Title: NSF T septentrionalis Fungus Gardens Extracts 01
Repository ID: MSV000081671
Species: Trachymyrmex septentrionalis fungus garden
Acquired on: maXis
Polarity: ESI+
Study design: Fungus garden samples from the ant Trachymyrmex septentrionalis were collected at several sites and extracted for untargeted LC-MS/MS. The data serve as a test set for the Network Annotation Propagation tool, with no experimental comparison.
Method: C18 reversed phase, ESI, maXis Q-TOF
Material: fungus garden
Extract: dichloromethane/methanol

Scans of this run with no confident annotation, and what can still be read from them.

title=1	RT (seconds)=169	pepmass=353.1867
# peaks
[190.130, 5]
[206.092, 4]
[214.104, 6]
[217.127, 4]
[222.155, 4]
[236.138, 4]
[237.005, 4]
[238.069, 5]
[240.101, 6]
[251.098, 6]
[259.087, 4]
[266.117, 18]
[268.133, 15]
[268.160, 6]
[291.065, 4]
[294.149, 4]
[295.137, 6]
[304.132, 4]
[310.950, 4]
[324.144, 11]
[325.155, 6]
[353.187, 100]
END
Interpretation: Best ion formula, uncertain: C21H25N2O3+. A better scan would help confirm this.

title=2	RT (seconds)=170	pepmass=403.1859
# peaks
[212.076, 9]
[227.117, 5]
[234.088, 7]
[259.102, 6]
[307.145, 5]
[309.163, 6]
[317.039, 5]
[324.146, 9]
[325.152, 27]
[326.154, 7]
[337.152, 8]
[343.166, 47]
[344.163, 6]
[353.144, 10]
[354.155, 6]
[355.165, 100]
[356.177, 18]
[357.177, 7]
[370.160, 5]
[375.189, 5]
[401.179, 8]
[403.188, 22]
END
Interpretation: Best ion formula, uncertain: C21H27N2O6+.
Peak formulas, by exact mass: 307.145 C19H19N2O2+; 325.152 C16H23NO6+•; 343.166 C19H23N2O4+; 355.165 C20H23N2O4+; 403.188 C21H27N2O6+ precursor

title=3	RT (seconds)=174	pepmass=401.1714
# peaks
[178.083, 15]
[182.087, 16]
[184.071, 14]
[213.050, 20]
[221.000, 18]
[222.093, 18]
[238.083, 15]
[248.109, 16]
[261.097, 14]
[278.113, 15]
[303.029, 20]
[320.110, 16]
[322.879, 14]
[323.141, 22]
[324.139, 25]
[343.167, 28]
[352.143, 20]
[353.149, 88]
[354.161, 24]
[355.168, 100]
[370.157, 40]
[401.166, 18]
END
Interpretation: Best ion formula, uncertain: C21H25N2O6+. A better scan would help confirm this.

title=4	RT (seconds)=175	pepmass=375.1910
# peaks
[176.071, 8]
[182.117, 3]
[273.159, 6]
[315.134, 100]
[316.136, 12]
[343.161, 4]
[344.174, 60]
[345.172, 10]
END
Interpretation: [M+H]+ of C20H26N2O5; a weak lead is CCC1NC2CC3(C(=O)N(OC)c4cc(OC)ccc43)C3OCC2C1C3O or something close to it. Class: Gelsemium alkaloids.
Chance of each structure for C20H26N2O5 [M+H]+: CCC1NC2CC3(C(=O)N(OC)c4cc(OC)ccc43)C3OCC2C1C3O, p=24%; none of these, p=76%
Peak formulas, by exact mass: 176.071 C10H10NO2+; 273.159 C16H21N2O2+; 315.134 C17H19N2O4+; 344.174 C19H24N2O4+•

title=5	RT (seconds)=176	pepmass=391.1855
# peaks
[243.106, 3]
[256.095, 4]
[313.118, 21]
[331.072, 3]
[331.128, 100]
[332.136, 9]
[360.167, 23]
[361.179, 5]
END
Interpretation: Ion C20H27N2O6+, likely [M+H]+ of C20H26N2O6; structure open.
Peak formulas, by exact mass: 313.118 C17H17N2O4+; 331.128 C17H19N2O5+; 360.167 C19H24N2O5+•

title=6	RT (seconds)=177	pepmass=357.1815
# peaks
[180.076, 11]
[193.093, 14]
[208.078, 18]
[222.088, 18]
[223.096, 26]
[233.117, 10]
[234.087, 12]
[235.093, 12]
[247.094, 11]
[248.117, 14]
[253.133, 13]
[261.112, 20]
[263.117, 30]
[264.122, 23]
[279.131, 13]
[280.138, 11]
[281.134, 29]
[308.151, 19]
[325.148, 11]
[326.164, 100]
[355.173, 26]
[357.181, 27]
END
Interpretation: Best ion formula, uncertain: C20H25N2O4+. This ion alone may not settle the call.

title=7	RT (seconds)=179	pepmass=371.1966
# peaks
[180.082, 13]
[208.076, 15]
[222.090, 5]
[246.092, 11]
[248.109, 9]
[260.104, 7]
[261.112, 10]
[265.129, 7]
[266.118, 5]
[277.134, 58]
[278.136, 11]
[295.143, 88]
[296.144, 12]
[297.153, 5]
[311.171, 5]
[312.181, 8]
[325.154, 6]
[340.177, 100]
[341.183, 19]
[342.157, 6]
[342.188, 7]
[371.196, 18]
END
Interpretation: [M+H]+ of C21H26N2O4; a weak lead is CON1C(=O)C2(c3ccccc31)C1CC3C(CO1)C1C2C3(C(C)O)CN1C or something close to it.
Chance of each structure for C21H26N2O4 [M+H]+: CON1C(=O)C2(c3ccccc31)C1CC3C(CO1)C1C2C3(C(C)O)CN1C, p=35%; none of these, p=65%
Peak formulas, by exact mass: 180.082 C13H10N+; 208.076 C14H10NO+; 222.090 C15H12NO+; 261.112 C15H17O4+; 266.118 C17H16NO2+; 277.134 C18H17N2O+; 295.143 C18H19N2O2+; 325.154 C19H21N2O3+; 340.177 C20H24N2O3+•; 371.196 C21H27N2O4+ precursor

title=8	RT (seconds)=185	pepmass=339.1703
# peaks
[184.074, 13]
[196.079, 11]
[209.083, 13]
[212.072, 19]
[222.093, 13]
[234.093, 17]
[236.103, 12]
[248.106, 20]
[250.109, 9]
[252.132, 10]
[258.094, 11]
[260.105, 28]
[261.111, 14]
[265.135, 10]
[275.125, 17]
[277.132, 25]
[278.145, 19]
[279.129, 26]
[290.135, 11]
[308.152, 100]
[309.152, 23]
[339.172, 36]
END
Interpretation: Ion C20H23N2O3+, likely [M+H]+ of C20H22N2O3; structure open.

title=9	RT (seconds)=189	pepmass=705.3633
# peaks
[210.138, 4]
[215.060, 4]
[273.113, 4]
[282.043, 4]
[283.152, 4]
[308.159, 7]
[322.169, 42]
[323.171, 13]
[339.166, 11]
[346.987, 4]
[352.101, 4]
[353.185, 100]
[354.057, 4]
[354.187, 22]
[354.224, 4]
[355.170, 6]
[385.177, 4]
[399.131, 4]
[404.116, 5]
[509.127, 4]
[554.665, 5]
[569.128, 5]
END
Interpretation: Best ion formula, uncertain: C42H49N4O6+.
Peak formulas, by exact mass: 308.159 C15H22N3O4+; 322.169 C20H22N2O2+•; 339.166 C15H23N4O5+; 353.185 C21H25N2O3+; 355.170 C25H23O2+; 385.177 C21H25N2O5+

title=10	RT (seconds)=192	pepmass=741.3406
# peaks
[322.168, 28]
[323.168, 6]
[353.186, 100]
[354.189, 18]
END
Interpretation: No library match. Tentative formulas, best first: C39H53N2O10S+ (score 0.21, explains 100%).

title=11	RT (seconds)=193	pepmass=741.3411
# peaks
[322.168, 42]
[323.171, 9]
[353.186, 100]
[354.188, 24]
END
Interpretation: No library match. Tentative formulas, best first: C39H53N2O10S+ (score 0.18, explains 100%).

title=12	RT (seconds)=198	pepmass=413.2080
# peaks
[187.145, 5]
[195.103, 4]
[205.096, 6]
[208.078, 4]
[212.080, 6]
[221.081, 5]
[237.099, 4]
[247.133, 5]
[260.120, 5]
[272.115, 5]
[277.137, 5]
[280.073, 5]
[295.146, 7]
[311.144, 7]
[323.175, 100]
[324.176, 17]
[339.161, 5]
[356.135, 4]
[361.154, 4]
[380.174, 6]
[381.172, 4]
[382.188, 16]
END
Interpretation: Best ion formula, uncertain: C23H29N2O5+.
Peak formulas, by exact mass: 205.096 C11H13N2O2+; 221.081 C12H13O4+; 247.133 C15H19O3+; 323.175 C20H23N2O2+; 361.154 C22H21N2O3+; 382.188 C22H26N2O4+•

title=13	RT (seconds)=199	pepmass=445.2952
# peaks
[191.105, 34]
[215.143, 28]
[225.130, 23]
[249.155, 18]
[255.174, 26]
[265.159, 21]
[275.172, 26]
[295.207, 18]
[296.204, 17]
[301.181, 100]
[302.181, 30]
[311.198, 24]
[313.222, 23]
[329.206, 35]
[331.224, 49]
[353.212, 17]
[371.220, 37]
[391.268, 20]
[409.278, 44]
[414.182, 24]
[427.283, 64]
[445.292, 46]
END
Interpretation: Ion formula C27H41O5+; adduct and structure open.

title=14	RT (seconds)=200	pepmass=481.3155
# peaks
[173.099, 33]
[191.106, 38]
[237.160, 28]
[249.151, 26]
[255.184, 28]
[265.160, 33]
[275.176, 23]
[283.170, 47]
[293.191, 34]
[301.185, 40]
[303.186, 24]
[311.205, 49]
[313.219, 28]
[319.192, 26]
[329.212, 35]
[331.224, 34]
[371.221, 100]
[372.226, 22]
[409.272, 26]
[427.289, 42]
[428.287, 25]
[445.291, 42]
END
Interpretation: Best ion formula, uncertain: C27H45O7+. This ion alone may not settle the call. Much of the strong signal is not assigned to this ion.

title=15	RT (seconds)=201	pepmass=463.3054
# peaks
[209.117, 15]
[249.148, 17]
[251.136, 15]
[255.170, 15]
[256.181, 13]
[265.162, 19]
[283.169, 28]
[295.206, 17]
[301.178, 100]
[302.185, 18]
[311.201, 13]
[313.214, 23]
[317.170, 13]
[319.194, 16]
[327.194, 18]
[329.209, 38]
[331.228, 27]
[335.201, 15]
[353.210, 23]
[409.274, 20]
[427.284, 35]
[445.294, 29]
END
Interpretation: Ion formula C27H43O6+; adduct and structure open.

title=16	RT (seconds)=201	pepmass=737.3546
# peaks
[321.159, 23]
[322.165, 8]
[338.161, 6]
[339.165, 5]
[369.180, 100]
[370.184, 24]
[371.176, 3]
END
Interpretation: Best ion formula, uncertain: C42H49N4O8+.
Peak formulas, by exact mass: 321.159 C20H21N2O2+; 338.161 C17H24NO6+; 339.165 C15H23N4O5+; 369.180 C21H25N2O4+

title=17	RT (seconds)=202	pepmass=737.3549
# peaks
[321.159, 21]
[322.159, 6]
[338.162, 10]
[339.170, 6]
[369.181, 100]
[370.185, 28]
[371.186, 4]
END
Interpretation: Best ion formula, uncertain: C42H49N4O8+.
Peak formulas, by exact mass: 321.159 C20H21N2O2+; 322.159 C24H20N+; 339.170 C20H23N2O3+; 369.181 C21H25N2O4+

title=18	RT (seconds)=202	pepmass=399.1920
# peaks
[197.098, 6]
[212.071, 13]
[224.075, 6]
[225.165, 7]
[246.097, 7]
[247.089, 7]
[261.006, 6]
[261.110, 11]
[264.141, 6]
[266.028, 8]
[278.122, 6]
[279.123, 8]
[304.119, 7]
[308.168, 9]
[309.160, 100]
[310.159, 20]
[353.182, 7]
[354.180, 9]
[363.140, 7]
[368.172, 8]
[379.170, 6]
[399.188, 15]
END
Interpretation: Best ion formula, uncertain: C22H27N2O5+.
Peak formulas, by exact mass: 212.071 C13H10NO2+; 279.123 C15H19O5+; 304.119 C16H18NO5+; 309.160 C19H21N2O2+

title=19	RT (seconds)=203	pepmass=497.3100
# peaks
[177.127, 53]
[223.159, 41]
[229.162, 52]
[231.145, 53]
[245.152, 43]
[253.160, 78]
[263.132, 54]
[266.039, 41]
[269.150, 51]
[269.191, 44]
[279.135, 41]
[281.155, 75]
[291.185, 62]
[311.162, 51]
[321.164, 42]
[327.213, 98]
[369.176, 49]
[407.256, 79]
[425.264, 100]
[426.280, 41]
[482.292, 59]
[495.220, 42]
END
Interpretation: Best ion formula, uncertain: C27H45O8+. A better scan would help confirm this. Much of the strong signal is not assigned to this ion.

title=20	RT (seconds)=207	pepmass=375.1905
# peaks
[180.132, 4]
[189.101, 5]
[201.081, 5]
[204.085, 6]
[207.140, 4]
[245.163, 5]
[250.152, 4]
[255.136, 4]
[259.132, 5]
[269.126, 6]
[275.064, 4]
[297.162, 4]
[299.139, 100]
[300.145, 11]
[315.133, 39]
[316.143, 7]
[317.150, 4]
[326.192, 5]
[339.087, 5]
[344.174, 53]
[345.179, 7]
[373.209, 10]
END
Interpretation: Ion C20H27N2O5+, likely [M+H]+ of C20H26N2O5; structure open.
Peak formulas, by exact mass: 189.101 C11H13N2O+; 259.132 C16H19O3+; 299.139 C17H19N2O3+; 315.133 C17H19N2O4+; 317.150 C17H21N2O4+; 344.174 C19H24N2O4+•

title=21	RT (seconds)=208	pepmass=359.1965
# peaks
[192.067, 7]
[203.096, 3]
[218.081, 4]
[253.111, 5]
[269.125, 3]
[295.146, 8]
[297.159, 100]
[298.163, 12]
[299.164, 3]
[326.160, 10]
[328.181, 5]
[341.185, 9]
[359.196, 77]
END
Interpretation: Ion C20H27N2O4+, likely [M+H]+ of C20H26N2O4; structure open.
Peak formulas, by exact mass: 297.159 C18H21N2O2+; 341.185 C20H25N2O3+; 359.196 C20H27N2O4+ precursor

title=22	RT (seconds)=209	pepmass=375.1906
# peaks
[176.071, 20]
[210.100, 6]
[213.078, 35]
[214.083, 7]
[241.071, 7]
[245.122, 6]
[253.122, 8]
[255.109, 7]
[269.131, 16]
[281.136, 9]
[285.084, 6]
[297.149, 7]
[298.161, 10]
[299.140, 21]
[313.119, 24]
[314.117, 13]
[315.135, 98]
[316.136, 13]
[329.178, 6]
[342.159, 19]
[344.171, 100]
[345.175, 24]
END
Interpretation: [M+H]+ of C20H26N2O5; a weak lead is CCC1NC2CC3(C(=O)N(OC)c4cc(OC)ccc43)C3OCC2C1C3O or something close to it. Class: Gelsemium alkaloids.
Chance of each structure for C20H26N2O5 [M+H]+: CCC1NC2CC3(C(=O)N(OC)c4cc(OC)ccc43)C3OCC2C1C3O, p=43%; none of these, p=57%
Peak formulas, by exact mass: 176.071 C10H10NO2+; 213.078 C13H11NO2+•; 253.122 C17H17O2+; 297.149 C19H21O3+; 313.119 C17H17N2O4+; 315.135 C17H19N2O4+; 344.171 C19H24N2O4+•
